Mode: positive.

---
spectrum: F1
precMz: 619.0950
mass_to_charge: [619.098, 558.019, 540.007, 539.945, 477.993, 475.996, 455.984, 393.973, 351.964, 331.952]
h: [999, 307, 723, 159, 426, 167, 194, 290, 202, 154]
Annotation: Likely inorganic or metal-containing ion. Estimated probability 0.80. It comes off at 486 s.

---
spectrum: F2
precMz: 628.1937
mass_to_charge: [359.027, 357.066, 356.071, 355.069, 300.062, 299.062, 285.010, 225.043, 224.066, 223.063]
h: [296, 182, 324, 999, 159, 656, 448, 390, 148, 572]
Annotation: Likely siloxane background ion. Estimated probability 0.95. It comes off at 489 s.

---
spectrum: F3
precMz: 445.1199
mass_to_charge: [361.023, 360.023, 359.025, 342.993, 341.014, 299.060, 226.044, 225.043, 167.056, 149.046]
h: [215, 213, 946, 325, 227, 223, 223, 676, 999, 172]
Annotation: Likely siloxane background ion. Estimated probability 0.95. It comes off at 490 s.

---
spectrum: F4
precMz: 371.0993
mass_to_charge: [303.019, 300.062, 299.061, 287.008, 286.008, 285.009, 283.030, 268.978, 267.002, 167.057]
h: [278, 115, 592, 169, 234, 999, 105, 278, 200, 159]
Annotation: Likely siloxane background ion. Estimated probability 0.95. It comes off at 491 s.

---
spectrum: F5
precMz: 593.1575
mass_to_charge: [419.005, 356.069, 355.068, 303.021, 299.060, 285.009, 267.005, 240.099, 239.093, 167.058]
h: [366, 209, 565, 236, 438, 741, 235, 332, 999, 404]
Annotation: Likely siloxane background ion. Estimated probability 0.95. It comes off at 492 s.

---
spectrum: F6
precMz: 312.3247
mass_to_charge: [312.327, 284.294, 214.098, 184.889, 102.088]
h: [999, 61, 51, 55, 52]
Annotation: Composition C20H42NO+; not identified further. It comes off at 495 s.

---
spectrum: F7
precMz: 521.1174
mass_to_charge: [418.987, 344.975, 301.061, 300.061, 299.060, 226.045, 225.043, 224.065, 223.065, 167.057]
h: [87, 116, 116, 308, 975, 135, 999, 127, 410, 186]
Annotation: Likely siloxane background ion. Estimated probability 0.95. It comes off at 502 s.

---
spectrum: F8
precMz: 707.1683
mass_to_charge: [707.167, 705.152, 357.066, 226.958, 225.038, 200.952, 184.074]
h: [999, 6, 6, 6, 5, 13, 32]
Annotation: Likely siloxane background ion. This scan alone may not settle the call. Estimated probability 0.93. It comes off at 513 s.

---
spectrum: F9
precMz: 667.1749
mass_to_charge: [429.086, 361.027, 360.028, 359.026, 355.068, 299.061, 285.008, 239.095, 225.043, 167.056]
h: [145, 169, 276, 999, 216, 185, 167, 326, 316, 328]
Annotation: Likely siloxane background ion. Estimated probability 0.95. It comes off at 515 s.

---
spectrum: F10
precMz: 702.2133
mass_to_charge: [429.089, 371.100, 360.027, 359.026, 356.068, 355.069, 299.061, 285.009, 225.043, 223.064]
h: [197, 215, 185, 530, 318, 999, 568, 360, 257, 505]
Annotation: Likely siloxane background ion. Estimated probability 0.95. It comes off at 515 s.

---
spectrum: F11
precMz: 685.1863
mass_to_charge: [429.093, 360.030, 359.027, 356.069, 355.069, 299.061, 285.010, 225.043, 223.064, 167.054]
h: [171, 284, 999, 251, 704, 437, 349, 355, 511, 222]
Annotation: Likely siloxane background ion. Estimated probability 0.95. It comes off at 518 s.

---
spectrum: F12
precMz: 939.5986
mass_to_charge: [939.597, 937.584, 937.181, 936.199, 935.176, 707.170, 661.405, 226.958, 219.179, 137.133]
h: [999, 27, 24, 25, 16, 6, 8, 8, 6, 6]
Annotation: Ion formula probably C51H88O13P+. This scan alone may not settle the call. It comes off at 518 s.

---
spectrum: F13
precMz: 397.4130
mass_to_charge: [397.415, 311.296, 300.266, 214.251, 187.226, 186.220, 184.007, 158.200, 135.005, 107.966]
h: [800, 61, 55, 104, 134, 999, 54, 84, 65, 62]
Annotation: Composition C25H53N2O+; not identified further. This scan alone may not settle the call. Much of the strong signal is not assigned to this ion. It comes off at 521 s.

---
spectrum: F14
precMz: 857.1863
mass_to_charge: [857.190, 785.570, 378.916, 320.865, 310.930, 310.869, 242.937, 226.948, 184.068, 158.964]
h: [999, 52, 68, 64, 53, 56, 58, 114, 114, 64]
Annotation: Likely siloxane background ion. This scan alone may not settle the call. Estimated probability 0.92. It comes off at 525 s.

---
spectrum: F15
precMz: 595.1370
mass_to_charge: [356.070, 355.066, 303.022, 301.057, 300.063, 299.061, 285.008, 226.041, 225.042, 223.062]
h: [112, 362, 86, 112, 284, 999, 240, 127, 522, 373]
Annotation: Likely siloxane background ion. This scan alone may not settle the call. Estimated probability 0.93. It comes off at 527 s.

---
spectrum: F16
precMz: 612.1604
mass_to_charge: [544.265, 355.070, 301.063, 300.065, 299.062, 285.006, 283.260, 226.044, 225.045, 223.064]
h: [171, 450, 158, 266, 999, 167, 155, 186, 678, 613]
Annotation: Likely siloxane background ion. Estimated probability 0.95. It comes off at 528 s.

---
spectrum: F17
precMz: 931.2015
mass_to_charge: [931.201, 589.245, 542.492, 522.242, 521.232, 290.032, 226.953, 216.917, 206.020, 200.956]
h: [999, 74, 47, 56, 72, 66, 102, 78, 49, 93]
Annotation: Likely siloxane background ion. This scan alone may not settle the call. Estimated probability 0.89. It comes off at 535 s.

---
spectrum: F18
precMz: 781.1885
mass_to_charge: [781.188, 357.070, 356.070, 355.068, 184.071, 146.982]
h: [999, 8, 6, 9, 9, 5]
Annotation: Likely siloxane background ion. This scan alone may not settle the call. Estimated probability 0.93. It comes off at 536 s.

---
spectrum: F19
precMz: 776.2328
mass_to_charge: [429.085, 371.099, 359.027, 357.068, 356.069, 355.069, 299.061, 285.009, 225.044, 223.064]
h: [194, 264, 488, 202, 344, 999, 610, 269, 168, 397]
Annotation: Likely siloxane background ion. Estimated probability 0.95. It comes off at 538 s.

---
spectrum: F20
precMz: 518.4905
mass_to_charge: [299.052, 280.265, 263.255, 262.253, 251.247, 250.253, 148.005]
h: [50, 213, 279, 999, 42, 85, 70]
annotation: [null, "C18H34NO+", null, "C18H32N+", null, "C17H32N+", null]
Annotation: Tentatively the lipid Cer 34:2;O2 (C34H65NO3, [M+H-H2O]+). This scan alone may not settle the call. Estimated probability 0.57. It comes off at 542 s.

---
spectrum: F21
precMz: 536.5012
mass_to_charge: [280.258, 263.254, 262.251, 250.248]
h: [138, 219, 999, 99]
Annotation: Ion formula probably C34H66NO3+. This ion alone may not settle the call. It comes off at 543 s.

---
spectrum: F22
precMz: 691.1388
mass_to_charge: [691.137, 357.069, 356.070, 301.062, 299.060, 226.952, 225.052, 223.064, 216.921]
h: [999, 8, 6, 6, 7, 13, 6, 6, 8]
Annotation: Likely inorganic or metal-containing ion. This scan alone may not settle the call. Estimated probability 0.78. It comes off at 548 s.

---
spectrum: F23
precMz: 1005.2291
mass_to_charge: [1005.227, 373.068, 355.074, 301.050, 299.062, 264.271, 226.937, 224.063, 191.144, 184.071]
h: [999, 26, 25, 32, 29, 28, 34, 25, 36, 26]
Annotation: Likely siloxane background ion. This scan alone may not settle the call. Estimated probability 0.92. It comes off at 553 s.

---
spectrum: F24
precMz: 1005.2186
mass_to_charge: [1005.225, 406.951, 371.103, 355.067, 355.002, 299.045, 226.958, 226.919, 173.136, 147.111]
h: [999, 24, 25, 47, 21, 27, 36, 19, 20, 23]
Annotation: Likely siloxane background ion. This scan alone may not settle the call. Estimated probability 0.85. It comes off at 554 s.

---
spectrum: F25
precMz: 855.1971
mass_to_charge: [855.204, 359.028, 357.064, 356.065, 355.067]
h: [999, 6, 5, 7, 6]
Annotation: Likely siloxane background ion. This scan alone may not settle the call. Estimated probability 0.92. It comes off at 558 s.

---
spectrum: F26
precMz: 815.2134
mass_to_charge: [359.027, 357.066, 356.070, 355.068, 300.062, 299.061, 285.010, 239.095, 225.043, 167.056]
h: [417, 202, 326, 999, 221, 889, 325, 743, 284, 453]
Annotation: Likely siloxane background ion. Estimated probability 0.95. It comes off at 561 s.

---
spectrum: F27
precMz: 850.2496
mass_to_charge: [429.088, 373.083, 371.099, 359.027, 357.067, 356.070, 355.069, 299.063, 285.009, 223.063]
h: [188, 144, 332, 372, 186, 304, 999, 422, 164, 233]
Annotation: Likely siloxane background ion. Estimated probability 0.95. It comes off at 561 s.

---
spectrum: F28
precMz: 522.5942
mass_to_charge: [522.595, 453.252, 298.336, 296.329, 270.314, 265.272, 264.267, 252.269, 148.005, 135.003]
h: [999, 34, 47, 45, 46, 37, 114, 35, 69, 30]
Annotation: Ion formula probably C36H76N+. This scan alone may not settle the call. It comes off at 567 s.

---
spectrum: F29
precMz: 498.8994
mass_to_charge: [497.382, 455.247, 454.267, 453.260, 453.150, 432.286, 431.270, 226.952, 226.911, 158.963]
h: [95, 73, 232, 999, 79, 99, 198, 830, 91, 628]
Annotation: Likely inorganic or metal-containing ion. This scan alone may not settle the call. Estimated probability 0.74. It comes off at 569 s.

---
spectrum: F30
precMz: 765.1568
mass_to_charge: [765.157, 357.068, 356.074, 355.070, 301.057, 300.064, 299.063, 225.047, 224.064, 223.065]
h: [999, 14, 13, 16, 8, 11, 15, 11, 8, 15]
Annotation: Likely siloxane background ion. Estimated probability 0.95. It comes off at 574 s.

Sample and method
Source given for the study: animalia
Mass spectrometer: maXis
Preparation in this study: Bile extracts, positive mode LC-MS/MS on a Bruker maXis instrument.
Material: bile
Method: positive mode LC-MS/MS, maXis
Study: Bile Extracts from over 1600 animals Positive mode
